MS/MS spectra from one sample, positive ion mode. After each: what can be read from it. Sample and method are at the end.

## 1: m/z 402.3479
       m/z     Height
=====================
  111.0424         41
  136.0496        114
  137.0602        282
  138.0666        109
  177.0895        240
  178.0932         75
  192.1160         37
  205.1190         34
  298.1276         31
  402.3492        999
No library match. Formula: undetermined. Small ions: 137.0602 C8H9O2+. Retention time: 757 s.

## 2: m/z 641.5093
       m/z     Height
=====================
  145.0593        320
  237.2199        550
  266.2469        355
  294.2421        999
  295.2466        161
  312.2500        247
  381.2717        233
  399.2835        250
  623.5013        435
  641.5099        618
Likely formula C36H68N2O7 ([M+H]+, ion C36H69N2O7+). Class: Carboxylic acids and derivatives. (p = 1.00). Retention time: 761 s.
Annotated peaks: 145.0593 C5H9N2O3+; 237.2199 C16H29O+; 266.2469 C17H32NO+; 294.2421 C18H32NO2+; 312.2500 C18H34NO3+; 381.2717 C21H37N2O4+; 399.2835 C21H39N2O5+; 641.5099 C36H69N2O7+ precursor
Chance of each structure for C36H68N2O7 [M+H]+: Topostin D (D640), CCCCCCCCCCCCCC(CC(=O)NCC(=O)NC(CO)C(=O)O)OC(=O)CCCCCCCCCCCC(C)C: 0.14; CC(C)CCCCCCCCCCCC(=O)OC(CCCCCCCCCCC(C)C)CC(=O)NCC(=O)NC(CO)C(=O)O: 0.14; NAGlySer 15:0/16:0, CCCCCCCCCCCCCCC(=O)OC(CCCCCCCC)CCCCCCC(=O)NCC(=O)NC(CO)C(=O)O: 0.04; something else: 0.68

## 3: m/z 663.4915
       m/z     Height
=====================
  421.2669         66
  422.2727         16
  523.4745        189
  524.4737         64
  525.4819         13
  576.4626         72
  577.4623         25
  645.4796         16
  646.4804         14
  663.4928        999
Composition C36H68N2NaO7+; not identified further. Another ion of the same compound would help confirm this. (p = 0.98). Retention time: 762 s.
Annotated peaks: 421.2669 C21H38N2NaO5+; 576.4626 C35H62NO5+ (loss of CH6NNaO2); 645.4796 C36H66N2NaO6+ (loss of H2O); 663.4928 C36H68N2NaO7+ precursor

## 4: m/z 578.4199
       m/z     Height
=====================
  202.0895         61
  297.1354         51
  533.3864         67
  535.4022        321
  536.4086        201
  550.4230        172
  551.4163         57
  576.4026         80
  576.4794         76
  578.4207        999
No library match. Formula: undetermined. Precursor loses CO to 550.4230, C2H2O to 536.4086. Retention time: 762 s.

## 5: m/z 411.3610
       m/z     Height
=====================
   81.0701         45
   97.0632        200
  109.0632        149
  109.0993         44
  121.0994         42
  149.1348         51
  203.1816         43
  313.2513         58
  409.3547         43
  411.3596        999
Tentative composition C29H47O+. Retention time: 772 s.

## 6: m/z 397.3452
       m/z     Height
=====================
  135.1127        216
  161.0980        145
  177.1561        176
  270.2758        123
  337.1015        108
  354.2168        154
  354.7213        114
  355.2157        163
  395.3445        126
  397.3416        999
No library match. Formula: undetermined. Retention time: 772 s.

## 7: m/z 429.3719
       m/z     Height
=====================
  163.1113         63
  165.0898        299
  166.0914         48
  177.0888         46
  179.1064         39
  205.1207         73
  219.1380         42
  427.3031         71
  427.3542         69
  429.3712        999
Likely formula C29H48O2 ([M+H]+, ion C29H49O2+). Class: Prenol lipids. (p = 0.84). Retention time: 782 s.
Annotated peaks: 163.1113 C11H15O+; 165.0898 C10H13O2+; 179.1064 C11H15O2+; 205.1207 C13H17O2+; 219.1380 C14H19O2+; 429.3712 C29H49O2+ precursor
Chance of each structure for C29H48O2 [M+H]+: Cc1c(C)c2c(c(C)c1O)C=CC(C)(CCCC(C)CCCC(C)CCCC(C)C)O2: 0.30; Cc1c(C)c2c(c(C)c1O)CCC(C)(CCCC(C)CCCC(C)CCC1CC1C)O2: 0.03; something else: 0.67

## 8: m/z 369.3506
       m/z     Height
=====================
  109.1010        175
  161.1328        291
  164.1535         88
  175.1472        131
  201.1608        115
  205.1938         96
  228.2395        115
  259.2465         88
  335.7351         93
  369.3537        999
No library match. Ranked ion formulas (unconfirmed): C27H45+ 0.31. Small ions: 161.1328 C12H17+, 109.1010 C8H13+. Retention time: 785 s.

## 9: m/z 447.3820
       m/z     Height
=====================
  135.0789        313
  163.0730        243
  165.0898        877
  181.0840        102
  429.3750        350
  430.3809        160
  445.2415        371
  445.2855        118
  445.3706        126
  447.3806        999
Composition C29H51O3+; not identified further. This scan alone may not settle the call. (p = 0.96). Retention time: 786 s.
Annotated peaks: 135.0789 C9H11O+; 165.0898 C10H13O2+; 181.0840 C10H13O3+; 447.3806 C29H51O3+ precursor
Chance of each structure for C29H50O3 [M+H]+: Tocopherylquinone, CC1=C(C)C(=O)C(CCC(C)(O)CCCC(C)CCCC(C)CCCC(C)C)=C(C)C1=O: 0.29; Cc1c(O)c(C)c2c(c1CO)OC(C)(CCCC(C)CCCC(C)CCCC(C)C)CC2: 0.09; 13-hydroxy-alpha-tocopherol, Cc1c(C)c2c(c(C)c1O)CCC(C)(CCCC(C)CCCC(C)CCCC(C)CO)O2: 0.06; CCCCCCCCCCCCCCCCC(C)(O)CCC1=C(C)C(=O)C(C)=C(C)C1=O: 0.03; something else: 0.53

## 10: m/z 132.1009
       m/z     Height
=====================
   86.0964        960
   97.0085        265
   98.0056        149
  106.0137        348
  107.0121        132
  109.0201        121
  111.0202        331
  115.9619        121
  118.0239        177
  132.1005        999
Likely formula C6H13NO2 ([M+H]+, ion C6H14NO2+). Retention time: 787 s.

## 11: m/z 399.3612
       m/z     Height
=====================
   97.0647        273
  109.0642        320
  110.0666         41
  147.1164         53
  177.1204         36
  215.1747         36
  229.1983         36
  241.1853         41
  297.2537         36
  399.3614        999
Likely formula C28H46O ([M+H]+, ion C28H47O+). (p = 0.84). Retention time: 788 s.
Annotated peaks: 97.0647 C6H9O+; 109.0642 C7H9O+; 147.1164 C11H15+; 399.3614 C28H47O+ precursor
Chance of each structure for C28H46O [M+H]+: CCC(C)CCCC(C)C1CCC2C3CCC4=CC(=O)CCC4(C)C3CCC12C: 0.23; campest-4-en-3-one, CC(C)C(C)CCC(C)C1CCC2C3CCC4=CC(=O)CCC4(C)C3CCC12C: 0.08; CC(C)CCCC(C)C1CCC2C3C(C)CC4=CC(=O)CCC4(C)C3CCC12C: 0.05; CCC(CCCC(C)C)C1CCC2C3CCC4=CC(=O)CCC4(C)C3CCC12C: 0.03; something else: 0.61

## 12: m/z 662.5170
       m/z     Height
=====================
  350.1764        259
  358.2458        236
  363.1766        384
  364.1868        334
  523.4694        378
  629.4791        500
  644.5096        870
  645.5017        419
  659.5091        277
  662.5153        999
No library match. Formula: undetermined. Retention time: 788 s.

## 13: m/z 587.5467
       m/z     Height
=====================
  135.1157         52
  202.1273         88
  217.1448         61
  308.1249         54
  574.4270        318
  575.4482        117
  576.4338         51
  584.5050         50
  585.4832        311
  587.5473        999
Tentative composition C36H72N2NaO2+. Another ion of the same compound would help confirm this. Retention time: 788 s.

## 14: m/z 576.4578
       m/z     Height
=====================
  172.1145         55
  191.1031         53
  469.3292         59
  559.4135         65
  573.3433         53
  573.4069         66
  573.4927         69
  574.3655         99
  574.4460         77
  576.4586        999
Tentative composition C33H63NNaO5+. Another ion of the same compound would help confirm this. Retention time: 793 s.

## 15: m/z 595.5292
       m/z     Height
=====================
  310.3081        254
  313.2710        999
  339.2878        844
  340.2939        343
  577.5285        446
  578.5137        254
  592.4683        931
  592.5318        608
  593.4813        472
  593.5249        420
Tentative composition C37H71O5+. Retention time: 794 s.

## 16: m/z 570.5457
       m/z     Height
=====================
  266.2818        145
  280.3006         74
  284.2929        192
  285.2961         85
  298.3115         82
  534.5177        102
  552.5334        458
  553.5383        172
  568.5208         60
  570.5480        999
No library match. Ranked ion formulas (unconfirmed): C35H72NO4+ 0.95. The first would be C35H71NO4 as [M+H]+. Assuming C35H72NO4+: peaks explained: 552.5334 C35H70NO3+, 284.2929 C18H38NO+, 280.3006 C19H38N+, 266.2818 C18H36N+. Precursor loses H2O to 552.5334. Retention time: 795 s.

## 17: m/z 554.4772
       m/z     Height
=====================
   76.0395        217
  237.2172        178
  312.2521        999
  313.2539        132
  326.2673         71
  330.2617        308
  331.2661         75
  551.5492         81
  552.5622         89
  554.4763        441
Likely formula C33H63NO5 ([M+H]+, ion C33H64NO5+). This scan alone may not settle the call. (p = 0.78). Retention time: 798 s.
Annotated peaks: 76.0395 C2H6NO2+; 312.2521 C18H34NO3+; 326.2673 C19H36NO3+; 330.2617 C18H36NO4+; 554.4763 C33H64NO5+ precursor
Chance of each structure for C33H63NO5 [M+H]+: Topostin B-553, CCCCCCCCCCCCCC(CC(=O)NCC(=O)O)OC(=O)CCCCCCCCCCCC(C)C: 0.21; 2-(7-nonadecanoyloxydodecanoylamino)acetic acid, CCCCCCCCCCCCCCCCCCC(=O)OC(CCCCC)CCCCCC(=O)NCC(=O)O: 0.03; 2-(9-decanoyloxyhenicosanoylamino)acetic acid, CCCCCCCCCCCCC(CCCCCCCC(=O)NCC(=O)O)OC(=O)CCCCCCCCC: 0.03; 2-(9-undecanoyloxyicosanoylamino)acetic acid, CCCCCCCCCCCC(CCCCCCCC(=O)NCC(=O)O)OC(=O)CCCCCCCCCC: 0.03; something else: 0.70

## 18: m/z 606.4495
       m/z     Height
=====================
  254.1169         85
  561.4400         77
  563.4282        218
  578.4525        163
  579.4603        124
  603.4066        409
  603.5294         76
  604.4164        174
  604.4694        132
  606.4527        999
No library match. Formula: undetermined. Precursor loses CO to 578.4525. Retention time: 802 s.

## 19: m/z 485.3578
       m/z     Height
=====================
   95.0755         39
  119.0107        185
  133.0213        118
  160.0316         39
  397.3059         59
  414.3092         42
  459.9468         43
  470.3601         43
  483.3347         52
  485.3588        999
Tentative composition C31H49O4+. May be an in-source fragment. Retention time: 803 s.

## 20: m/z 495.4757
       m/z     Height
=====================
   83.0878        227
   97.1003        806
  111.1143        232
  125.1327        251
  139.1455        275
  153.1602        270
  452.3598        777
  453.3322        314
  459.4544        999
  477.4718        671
A weak lead: FA 32:1;O, C32H62O3, [M+H]+. Some main peaks are unassigned, so the spectrum may be mixed. Retention time: 805 s.

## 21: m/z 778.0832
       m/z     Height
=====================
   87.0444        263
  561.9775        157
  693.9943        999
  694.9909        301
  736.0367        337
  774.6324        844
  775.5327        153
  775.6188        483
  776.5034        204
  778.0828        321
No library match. Formula: undetermined. Precursor loses C3H6 to 736.0367. Small ions: 87.0444 C4H7O2+. Retention time: 807 s.

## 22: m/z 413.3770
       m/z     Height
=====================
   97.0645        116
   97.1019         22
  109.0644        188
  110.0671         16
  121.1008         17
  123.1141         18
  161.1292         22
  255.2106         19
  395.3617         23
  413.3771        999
Likely formula C29H48O ([M+H]+, ion C29H49O+). Class: Steroids and steroid derivatives. (p = 0.80). Retention time: 810 s.
Annotated peaks: 97.0645 C6H9O+; 97.1019 C7H13+; 109.0644 C7H9O+; 121.1008 C9H13+; 255.2106 C19H27+; 413.3771 C29H49O+ precursor
Chance of each structure for C29H48O [M+H]+: CCC1CC2=CC(=O)CCC2(C)C2CCC3(C)C(C(C)CCCC(C)C)CCC3C12: 0.08; CC(C)CCCC(C)C1CCC2C3C(CCC12C)C1(C)CCC(=O)C=C1CC3(C)C: 0.08; something else: 0.84

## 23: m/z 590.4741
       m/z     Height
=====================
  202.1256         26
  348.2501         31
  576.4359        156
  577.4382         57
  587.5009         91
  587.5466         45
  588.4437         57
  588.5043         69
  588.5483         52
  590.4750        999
Tentative composition C34H65NNaO5+. Another ion of the same compound would help confirm this. Retention time: 812 s.

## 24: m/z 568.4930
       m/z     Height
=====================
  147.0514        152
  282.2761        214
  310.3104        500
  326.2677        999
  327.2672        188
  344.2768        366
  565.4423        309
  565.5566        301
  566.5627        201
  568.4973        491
Tentative composition C34H66NO5+. (p = 0.83). Retention time: 813 s.
Annotated peaks: 282.2761 C18H36NO+; 310.3104 C20H40NO+; 326.2677 C19H36NO3+; 344.2768 C19H38NO4+; 568.4973 C34H66NO5+ precursor
Chance of each structure for C34H65NO5 [M+H]+: CC(C)CCCCCCCCCCCC(=O)OC(CCCCCCCCCCCC(C)C)CC(=O)NCC(=O)O: 0.16; CCCCCCCCCCCCCCC(CC(=O)NCC(=O)O)OC(=O)CCCCCCCCCCCC(C)C: 0.06; something else: 0.78

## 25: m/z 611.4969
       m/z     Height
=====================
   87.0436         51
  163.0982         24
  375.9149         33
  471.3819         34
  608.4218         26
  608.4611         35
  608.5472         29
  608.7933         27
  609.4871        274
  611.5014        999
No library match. Formula: undetermined. Small ions: 87.0436 C4H7O2+. Retention time: 814 s.

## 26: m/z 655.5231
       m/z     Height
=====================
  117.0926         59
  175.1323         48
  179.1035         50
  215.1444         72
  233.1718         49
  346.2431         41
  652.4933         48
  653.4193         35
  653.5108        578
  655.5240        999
Tentative composition C37H71N2O7+. This spectrum alone may not be enough to confirm it. Retention time: 816 s.

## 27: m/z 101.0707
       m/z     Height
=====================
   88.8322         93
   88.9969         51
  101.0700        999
Tentative composition C4H9N2O+. This scan alone may not settle the call. Retention time: 817 s.

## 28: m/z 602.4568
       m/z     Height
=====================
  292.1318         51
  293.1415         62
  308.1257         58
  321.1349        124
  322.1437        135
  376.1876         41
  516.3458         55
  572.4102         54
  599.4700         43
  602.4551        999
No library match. Ranked ion formulas (unconfirmed): C40H60NO3+ 0.20. Retention time: 823 s.

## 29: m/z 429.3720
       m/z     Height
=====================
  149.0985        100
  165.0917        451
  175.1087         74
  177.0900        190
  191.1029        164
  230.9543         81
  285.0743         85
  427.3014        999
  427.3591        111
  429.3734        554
Tentative composition C29H49O2+. This spectrum alone may not be enough to confirm it. Retention time: 826 s.

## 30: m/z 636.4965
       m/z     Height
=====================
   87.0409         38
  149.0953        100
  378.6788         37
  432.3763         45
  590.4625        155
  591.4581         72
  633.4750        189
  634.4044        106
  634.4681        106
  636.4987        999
Tentative composition C41H66NO4+. This scan alone may not settle the call. Retention time: 831 s.

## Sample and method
Organism or sample type: Mus musculus
Acquired on: Bruker impact HD (Q-TOF)
Preparation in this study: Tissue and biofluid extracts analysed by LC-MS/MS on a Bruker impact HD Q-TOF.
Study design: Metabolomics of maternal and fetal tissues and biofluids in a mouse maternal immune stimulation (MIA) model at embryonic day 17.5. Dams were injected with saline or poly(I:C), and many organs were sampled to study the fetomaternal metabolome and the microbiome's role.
Time: embryonic day 17.5
Treatment: saline (vehicle control)
Material: feces
Dataset: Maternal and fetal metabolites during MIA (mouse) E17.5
Tags: Microbiome, pregnancy, fetomaternal
Accession: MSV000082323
